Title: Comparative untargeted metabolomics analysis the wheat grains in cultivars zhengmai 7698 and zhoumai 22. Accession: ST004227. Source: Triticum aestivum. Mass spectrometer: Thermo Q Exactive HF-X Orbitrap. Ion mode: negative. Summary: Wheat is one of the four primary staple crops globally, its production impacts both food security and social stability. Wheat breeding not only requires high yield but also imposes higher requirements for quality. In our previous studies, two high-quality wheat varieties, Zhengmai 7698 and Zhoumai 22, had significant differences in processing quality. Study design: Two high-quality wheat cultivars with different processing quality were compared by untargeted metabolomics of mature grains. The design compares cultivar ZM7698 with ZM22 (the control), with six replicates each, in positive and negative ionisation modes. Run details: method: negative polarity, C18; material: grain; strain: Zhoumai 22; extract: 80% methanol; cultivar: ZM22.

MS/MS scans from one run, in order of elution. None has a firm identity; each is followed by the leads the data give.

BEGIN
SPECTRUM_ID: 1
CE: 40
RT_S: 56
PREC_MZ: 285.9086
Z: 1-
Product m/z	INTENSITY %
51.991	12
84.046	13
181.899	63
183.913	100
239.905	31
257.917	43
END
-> Likely inorganic or metal-containing ion.

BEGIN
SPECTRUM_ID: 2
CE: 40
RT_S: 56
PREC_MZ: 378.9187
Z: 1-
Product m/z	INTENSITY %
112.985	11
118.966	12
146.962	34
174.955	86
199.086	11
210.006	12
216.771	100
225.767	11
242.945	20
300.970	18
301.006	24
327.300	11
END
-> Likely inorganic or metal-containing ion. A better scan would help confirm this.

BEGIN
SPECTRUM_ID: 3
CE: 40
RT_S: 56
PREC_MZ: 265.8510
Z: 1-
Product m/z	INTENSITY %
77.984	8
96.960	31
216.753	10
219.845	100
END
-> Likely inorganic or metal-containing ion. A better scan would help confirm this.

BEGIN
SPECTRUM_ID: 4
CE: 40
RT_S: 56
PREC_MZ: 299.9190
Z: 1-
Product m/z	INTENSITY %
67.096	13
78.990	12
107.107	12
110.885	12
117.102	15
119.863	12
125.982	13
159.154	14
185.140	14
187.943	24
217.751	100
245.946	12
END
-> Likely inorganic or metal-containing ion. A better scan would help confirm this.

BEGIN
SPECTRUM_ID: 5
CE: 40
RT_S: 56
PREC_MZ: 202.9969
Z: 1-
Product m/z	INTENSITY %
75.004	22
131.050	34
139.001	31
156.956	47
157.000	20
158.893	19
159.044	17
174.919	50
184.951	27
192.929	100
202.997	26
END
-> Likely inorganic or metal-containing ion. The spectrum may be mixed.

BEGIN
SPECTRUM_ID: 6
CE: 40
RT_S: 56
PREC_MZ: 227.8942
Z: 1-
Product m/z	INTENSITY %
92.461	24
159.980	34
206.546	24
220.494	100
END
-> Likely inorganic or metal-containing ion. A better scan would help confirm this.

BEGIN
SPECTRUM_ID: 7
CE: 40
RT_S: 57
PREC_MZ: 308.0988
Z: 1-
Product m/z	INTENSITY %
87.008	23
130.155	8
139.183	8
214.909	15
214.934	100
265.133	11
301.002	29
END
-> Best ion formula, uncertain: C11H18NO9-. A better scan would help confirm this. Much of the strong signal is not assigned to this ion.

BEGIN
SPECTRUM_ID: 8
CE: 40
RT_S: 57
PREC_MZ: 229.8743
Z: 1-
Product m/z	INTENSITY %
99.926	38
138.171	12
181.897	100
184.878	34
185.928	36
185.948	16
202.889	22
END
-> Likely inorganic or metal-containing ion. The spectrum may be mixed.
